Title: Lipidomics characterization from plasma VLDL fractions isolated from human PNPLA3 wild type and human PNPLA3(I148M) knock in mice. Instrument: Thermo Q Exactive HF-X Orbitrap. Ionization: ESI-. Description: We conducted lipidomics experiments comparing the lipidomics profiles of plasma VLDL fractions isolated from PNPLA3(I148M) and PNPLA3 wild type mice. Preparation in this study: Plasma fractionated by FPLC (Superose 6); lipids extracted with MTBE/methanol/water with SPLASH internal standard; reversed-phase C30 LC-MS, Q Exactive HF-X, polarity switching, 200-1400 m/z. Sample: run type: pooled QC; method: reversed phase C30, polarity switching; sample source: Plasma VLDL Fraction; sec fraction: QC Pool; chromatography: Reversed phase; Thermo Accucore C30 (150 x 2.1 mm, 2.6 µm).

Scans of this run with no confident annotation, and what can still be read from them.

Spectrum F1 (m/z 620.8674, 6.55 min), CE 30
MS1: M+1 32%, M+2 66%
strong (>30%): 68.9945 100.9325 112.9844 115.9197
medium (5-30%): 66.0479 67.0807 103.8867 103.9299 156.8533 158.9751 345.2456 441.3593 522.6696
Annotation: Reads as inorganic or metal-containing ion.

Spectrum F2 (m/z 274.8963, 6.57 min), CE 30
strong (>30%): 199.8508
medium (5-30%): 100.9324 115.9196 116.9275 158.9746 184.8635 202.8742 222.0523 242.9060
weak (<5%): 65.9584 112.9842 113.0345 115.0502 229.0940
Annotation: Reads as inorganic or metal-containing ion.

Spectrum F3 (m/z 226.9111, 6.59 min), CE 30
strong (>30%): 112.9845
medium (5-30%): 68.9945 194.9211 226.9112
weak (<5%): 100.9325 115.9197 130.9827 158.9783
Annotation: Reads as inorganic or metal-containing ion. The spectrum may be mixed.

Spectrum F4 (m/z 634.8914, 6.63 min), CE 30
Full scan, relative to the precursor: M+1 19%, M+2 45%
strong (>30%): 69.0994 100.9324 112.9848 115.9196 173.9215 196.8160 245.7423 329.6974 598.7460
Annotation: Reads as inorganic or metal-containing ion.

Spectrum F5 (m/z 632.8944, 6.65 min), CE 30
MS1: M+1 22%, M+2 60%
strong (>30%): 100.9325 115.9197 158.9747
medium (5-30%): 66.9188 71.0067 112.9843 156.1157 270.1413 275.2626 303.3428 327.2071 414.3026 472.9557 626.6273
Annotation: Reads as inorganic or metal-containing ion. A better scan would help confirm this.

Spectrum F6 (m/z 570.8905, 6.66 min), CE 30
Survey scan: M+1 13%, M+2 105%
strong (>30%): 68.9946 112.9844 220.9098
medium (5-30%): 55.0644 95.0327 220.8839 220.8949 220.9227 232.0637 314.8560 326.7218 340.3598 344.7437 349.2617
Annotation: Reads as inorganic or metal-containing ion.

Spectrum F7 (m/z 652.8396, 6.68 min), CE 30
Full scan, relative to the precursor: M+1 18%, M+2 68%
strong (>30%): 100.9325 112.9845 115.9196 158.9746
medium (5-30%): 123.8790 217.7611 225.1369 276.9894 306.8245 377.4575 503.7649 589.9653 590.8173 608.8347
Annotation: Reads as inorganic or metal-containing ion.

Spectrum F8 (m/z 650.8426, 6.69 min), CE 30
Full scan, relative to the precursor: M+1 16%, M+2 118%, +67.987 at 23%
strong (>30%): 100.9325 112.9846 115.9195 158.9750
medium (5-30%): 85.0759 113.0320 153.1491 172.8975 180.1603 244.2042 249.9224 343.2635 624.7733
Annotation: Reads as inorganic or metal-containing ion.

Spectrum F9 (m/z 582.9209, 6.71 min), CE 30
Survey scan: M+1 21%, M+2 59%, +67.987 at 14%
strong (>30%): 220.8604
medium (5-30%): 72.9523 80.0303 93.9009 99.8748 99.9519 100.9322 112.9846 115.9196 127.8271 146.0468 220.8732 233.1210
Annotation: Reads as inorganic or metal-containing ion.

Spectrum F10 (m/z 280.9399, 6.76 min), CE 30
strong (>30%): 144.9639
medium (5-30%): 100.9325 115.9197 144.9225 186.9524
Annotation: Reads as inorganic or metal-containing ion.

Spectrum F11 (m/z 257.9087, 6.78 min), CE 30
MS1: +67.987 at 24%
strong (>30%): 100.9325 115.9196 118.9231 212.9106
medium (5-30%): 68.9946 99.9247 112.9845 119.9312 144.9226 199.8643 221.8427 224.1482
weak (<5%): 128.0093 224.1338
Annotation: Reads as inorganic or metal-containing ion.

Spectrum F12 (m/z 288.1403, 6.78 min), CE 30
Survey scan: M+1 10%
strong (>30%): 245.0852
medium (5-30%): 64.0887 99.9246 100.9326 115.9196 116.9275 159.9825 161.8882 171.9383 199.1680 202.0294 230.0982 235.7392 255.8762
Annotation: Candidate ion formulas, none certain: C20H18NO-, score 0.27.

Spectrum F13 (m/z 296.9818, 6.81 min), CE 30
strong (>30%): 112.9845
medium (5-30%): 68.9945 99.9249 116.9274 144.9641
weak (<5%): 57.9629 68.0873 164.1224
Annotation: Reads as inorganic or metal-containing ion.

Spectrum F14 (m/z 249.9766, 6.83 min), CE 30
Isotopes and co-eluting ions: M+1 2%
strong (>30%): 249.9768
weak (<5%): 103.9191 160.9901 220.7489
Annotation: Reads as inorganic or metal-containing ion.

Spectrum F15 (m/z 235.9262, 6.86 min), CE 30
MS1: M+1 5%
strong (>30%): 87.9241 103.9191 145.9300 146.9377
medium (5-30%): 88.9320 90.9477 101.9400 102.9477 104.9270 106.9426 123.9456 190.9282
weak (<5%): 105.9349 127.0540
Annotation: Reads as inorganic or metal-containing ion.

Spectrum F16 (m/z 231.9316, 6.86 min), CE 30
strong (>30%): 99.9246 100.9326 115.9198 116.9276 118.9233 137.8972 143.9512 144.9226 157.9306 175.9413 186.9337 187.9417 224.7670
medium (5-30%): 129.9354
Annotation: Reads as inorganic or metal-containing ion.

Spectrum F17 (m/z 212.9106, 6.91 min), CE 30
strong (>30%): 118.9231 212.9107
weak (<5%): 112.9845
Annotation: Reads as inorganic or metal-containing ion.

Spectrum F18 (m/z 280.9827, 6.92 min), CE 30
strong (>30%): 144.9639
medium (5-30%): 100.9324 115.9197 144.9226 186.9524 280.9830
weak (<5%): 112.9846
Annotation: Reads as inorganic or metal-containing ion. The spectrum may be mixed.

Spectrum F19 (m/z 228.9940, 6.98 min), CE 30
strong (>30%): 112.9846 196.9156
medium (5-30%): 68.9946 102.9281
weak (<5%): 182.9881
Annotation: Composition C4H3F6O4-; not identified further. The spectrum may be mixed.

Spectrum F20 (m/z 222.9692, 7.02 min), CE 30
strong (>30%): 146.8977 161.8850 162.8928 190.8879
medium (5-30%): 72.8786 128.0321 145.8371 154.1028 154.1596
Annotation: Reads as inorganic or metal-containing ion.

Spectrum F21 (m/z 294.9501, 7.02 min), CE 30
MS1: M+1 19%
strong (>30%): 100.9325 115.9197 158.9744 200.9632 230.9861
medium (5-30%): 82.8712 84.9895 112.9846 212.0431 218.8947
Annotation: Reads as inorganic or metal-containing ion.

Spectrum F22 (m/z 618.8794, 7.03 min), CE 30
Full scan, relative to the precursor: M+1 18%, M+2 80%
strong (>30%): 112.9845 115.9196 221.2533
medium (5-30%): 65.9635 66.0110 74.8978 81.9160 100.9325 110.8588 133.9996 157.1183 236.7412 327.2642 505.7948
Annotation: Reads as inorganic or metal-containing ion. A better scan would help confirm this.

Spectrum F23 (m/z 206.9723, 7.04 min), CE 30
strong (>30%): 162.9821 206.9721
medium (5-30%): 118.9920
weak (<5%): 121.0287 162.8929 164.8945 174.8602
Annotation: Reads as inorganic or metal-containing ion.

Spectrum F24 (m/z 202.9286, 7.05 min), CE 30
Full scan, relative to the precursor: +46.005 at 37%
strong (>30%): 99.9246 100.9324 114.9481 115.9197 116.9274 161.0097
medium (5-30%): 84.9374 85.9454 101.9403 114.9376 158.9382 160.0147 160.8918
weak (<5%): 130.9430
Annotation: Reads as inorganic or metal-containing ion.

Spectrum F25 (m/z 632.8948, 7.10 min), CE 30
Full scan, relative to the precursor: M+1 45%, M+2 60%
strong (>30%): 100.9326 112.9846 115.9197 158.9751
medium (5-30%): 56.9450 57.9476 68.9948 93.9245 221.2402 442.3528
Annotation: Reads as inorganic or metal-containing ion.

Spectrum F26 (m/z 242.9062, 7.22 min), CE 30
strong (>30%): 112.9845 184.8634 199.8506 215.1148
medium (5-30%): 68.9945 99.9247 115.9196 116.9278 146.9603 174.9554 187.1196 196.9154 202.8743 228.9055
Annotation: Reads as inorganic or metal-containing ion. The spectrum may be mixed.

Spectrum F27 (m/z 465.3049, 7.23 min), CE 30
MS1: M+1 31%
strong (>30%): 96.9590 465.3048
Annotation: Tentatively cholesterol sulfate, CC(C)CCCC(C)C1CCC2C3CC=C4CC(OS(=O)(=O)O)CCC4(C)C3CCC12C (C27H46O4S, [M-H]-).

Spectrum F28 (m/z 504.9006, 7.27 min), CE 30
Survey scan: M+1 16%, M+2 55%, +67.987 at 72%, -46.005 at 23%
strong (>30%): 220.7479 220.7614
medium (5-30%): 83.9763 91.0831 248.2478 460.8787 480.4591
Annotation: Reads as inorganic or metal-containing ion.

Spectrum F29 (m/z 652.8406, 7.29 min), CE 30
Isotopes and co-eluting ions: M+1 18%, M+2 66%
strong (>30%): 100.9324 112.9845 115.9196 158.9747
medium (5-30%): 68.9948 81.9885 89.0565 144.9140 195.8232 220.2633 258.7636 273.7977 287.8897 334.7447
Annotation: Reads as inorganic or metal-containing ion.
